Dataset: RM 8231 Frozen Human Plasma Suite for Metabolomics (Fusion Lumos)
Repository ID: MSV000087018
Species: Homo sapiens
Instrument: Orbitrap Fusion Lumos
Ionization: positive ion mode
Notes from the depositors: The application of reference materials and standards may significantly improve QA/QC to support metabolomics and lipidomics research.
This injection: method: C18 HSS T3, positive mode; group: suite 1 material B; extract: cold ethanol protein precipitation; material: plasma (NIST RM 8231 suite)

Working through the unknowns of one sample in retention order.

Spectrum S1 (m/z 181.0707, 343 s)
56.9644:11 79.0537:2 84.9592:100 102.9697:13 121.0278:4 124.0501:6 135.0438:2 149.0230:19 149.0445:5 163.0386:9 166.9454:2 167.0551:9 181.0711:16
Best ion formula, uncertain: C7H9N4O2+. A better scan would help confirm this. Some main peaks are unassigned, so the spectrum may be mixed.

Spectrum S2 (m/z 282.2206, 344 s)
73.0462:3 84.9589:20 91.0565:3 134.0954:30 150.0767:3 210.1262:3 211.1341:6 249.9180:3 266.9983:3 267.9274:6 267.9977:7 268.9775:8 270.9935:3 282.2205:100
Ion formula C20H28N+; adduct and structure open.

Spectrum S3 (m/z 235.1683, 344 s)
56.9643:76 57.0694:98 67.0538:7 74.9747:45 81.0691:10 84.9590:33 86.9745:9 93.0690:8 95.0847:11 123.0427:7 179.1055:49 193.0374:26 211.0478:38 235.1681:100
Tentatively 3,5-Ditert-butyl-4-hydroxybenzaldehyde, CC(C)(C)c1cc(C=O)cc(C(C)(C)C)c1O or a related isomer (C15H22O2, [M+H]+).

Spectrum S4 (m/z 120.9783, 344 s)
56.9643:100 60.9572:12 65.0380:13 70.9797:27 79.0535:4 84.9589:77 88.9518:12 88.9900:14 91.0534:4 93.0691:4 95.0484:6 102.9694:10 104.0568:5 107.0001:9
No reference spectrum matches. Formula: undetermined. Precursor loses CH4O to 88.9518, C2H4O2 to 60.9572.

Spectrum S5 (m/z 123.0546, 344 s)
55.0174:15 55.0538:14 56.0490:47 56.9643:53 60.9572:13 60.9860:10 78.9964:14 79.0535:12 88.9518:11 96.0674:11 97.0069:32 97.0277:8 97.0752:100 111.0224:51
Ion formula C6H7N2O+; adduct and structure open. A better scan would help confirm this. Some main peaks are unassigned, so the spectrum may be mixed.

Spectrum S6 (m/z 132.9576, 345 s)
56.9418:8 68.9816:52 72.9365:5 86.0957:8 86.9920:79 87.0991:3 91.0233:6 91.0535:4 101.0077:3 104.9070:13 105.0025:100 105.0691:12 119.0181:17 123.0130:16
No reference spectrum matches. Formula: undetermined.

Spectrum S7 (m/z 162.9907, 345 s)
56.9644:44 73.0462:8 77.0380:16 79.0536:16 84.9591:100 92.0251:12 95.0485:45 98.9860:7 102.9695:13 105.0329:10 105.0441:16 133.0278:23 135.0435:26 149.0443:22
Likely calcium adduct ion: CaC3H7O5+.

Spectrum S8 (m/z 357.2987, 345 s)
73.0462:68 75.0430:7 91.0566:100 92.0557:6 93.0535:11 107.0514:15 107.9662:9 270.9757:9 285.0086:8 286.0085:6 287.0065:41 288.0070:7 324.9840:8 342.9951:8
Best ion formula, uncertain: C21H41O4+. Some main peaks are unassigned, so the spectrum may be mixed.

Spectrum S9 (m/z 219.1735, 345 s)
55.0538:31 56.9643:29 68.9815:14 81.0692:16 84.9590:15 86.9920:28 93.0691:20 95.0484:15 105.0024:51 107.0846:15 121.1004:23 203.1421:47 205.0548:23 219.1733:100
Ion C15H23O+, likely [M+H]+ of C15H22O; structure open.
Peaks: 55.0538: C4H7+ | 81.0692: C6H9+ | 93.0691: C7H9+ | 95.0484: C6H7O+ | 107.0846: C8H11+ | 121.1004: C9H13+ (loss of C6H10O) | 203.1421: C14H19O+ (loss of CH4) | 219.1733: C15H23O+ (precursor)

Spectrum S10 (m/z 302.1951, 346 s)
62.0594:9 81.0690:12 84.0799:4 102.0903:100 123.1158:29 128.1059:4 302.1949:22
Tentatively CC1(C)CC(OC(=O)CCC(=O)O)CC(C)(C)N1CCO (C15H27NO5, [M+H]+).
Chance of each structure for C15H27NO5 [M+H]+: CC1(C)CC(OC(=O)CCC(=O)O)CC(C)(C)N1CCO 65% | CC1(C)CC(O)CC(C)(C)N1CCOC(=O)CCC(=O)O 5% | CCON1C(C)(C)CC(OC(=O)CCC(=O)O)CC1(C)C 4% | CC(O)N1C(C)(C)CC(OC(=O)CCC(=O)O)CC1(C)C 3% | something else 23%
Peaks: 62.0594: C2H8NO+ | 81.0690: C6H9+ | 84.0799: C5H10N+ | 102.0903: C5H12NO+ | 123.1158: C9H15+ | 128.1059: C7H14NO+ | 302.1949: C15H28NO5+ (precursor)

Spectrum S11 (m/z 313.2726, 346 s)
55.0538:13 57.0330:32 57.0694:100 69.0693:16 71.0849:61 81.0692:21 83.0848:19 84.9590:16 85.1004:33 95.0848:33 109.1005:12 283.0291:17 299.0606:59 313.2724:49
A weak lead: MG 16:0, C19H38O4, [M+H-H2O]+.
Peaks: 55.0538: C4H7+ | 57.0330: C3H5O+ | 57.0694: C4H9+ | 69.0693: C5H9+ | 71.0849: C5H11+ | 81.0692: C6H9+ | 83.0848: C6H11+ | 85.1004: C6H13+ | 95.0848: C7H11+ | 109.1005: C8H13+ | 313.2724: C19H37O3+ (precursor)

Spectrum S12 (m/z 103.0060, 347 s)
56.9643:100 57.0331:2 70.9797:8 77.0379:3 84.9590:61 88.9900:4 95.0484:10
Reads as inorganic or metal-containing ion.

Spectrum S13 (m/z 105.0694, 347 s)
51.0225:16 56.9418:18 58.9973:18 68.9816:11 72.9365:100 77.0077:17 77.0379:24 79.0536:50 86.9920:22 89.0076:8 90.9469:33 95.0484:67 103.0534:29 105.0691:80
Best ion formula, uncertain: C8H9+. Possibly formed in the source.

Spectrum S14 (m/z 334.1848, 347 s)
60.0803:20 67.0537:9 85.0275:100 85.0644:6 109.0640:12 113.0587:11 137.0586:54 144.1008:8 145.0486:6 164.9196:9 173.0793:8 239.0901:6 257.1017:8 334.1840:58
A weak lead: CAR 8:1;O3, C15H27NO7, [M+H]+.
Peaks: 60.0803: C3H10N+ | 67.0537: C5H7+ | 85.0275: C4H5O2+ | 85.0644: C5H9O+ | 109.0640: C7H9O+ | 113.0587: C6H9O2+ | 137.0586: C8H9O2+ | 144.1008: C7H14NO2+ | 145.0486: C6H9O4+ | 173.0793: C8H13O4+ | 239.0901: C12H15O5+ (loss of C3H13NO2) | 334.1840: C15H28NO7+ (precursor)

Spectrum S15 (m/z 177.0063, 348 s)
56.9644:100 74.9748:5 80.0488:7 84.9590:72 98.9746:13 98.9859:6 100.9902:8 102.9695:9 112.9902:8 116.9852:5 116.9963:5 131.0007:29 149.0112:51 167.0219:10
Likely calcium adduct ion: CaC4H9O5+.

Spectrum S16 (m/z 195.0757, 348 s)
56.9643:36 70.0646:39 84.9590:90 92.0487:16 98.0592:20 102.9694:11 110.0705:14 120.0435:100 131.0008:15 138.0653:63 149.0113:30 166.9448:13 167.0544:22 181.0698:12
Ion C9H11N2O3+, likely [M+H]+ of C9H10N2O3; structure open.

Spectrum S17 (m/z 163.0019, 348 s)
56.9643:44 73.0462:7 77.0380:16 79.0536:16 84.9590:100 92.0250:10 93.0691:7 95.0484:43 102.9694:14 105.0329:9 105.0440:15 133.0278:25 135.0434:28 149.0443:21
Likely calcium adduct ion: CaC2H7N2O4+.

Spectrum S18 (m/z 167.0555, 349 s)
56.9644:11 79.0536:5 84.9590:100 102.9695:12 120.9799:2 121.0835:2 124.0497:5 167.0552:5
Best ion formula, uncertain: C6H7N4O2+. Some main peaks are unassigned, so the spectrum may be mixed.

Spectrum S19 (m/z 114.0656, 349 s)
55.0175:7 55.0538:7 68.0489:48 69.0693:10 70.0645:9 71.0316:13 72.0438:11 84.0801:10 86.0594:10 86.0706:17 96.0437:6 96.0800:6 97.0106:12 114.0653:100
Ion C4H8N3O+, likely [M+H]+ of C4H7N3O; structure open.

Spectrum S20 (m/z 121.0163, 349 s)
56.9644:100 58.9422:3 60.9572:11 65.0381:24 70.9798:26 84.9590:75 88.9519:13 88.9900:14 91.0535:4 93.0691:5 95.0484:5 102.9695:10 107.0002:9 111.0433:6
Likely calcium adduct ion: CaC2H9O3+.

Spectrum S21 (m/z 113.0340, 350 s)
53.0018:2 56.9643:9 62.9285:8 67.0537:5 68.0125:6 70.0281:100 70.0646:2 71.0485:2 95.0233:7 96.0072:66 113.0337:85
Tentatively Uracil, O=c1cc[nH]c(=O)[nH]1 (C4H4N2O2, [M+H]+). Class: Diazines.
Chance of each structure for C4H4N2O2 [M+H]+: Uracil, O=c1cc[nH]c(=O)[nH]1 61% | something else 39%
Peaks: 68.0125: C3H2NO+ (loss of CH3NO) | 70.0281: C3H4NO+ (loss of HNCO) | 95.0233: C4H3N2O+ (loss of H2O) | 96.0072: C4H2NO2+ (loss of NH3) | 113.0337: C4H5N2O2+ (precursor)

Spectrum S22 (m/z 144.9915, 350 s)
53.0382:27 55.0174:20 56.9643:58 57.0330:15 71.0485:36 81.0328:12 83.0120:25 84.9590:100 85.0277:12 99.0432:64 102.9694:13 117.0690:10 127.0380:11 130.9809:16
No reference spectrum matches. Formula: undetermined. Fragments with one fitting formula: 83.0120 C4H3O2+.

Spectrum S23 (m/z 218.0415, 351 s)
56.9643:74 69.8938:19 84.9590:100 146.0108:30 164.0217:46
Best ion formula, uncertain: C9H9NNaO4+. Another ion of the same compound would help confirm this.

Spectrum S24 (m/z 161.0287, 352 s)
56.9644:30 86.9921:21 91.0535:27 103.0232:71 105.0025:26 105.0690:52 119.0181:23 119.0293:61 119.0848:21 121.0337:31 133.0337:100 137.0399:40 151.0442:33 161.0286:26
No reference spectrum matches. Formula: undetermined. Precursor loses CO to 133.0337, C2H2O to 119.0181.

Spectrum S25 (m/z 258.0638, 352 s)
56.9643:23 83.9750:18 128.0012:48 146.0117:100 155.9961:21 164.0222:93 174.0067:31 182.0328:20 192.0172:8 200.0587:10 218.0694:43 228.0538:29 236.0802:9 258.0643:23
Likely calcium adduct ion: CaC9H16NO5+.

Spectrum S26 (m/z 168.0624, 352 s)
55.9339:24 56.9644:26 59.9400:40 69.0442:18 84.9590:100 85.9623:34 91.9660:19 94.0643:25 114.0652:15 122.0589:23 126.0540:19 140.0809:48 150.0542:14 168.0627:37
Best ion formula, uncertain: C6H11NNaO3+. A better scan would help confirm this. Some main peaks are unassigned, so the spectrum may be mixed.

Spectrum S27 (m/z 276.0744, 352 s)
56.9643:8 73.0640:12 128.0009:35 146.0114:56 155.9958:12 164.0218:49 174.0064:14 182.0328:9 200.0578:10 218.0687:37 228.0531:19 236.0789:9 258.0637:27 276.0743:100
Likely calcium adduct ion: CaC9H18NO6+.

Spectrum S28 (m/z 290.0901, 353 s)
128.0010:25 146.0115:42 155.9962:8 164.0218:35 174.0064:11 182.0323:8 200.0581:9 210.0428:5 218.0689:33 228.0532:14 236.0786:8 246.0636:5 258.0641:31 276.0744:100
Reads as metal adduct ion.

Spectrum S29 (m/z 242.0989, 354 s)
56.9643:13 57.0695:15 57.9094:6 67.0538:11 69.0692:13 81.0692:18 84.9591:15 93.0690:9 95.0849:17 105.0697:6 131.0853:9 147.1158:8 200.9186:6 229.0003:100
Ion formula C9H17NNaO5+; adduct and structure open. A better scan would help confirm this. Some main peaks are unassigned, so the spectrum may be mixed.
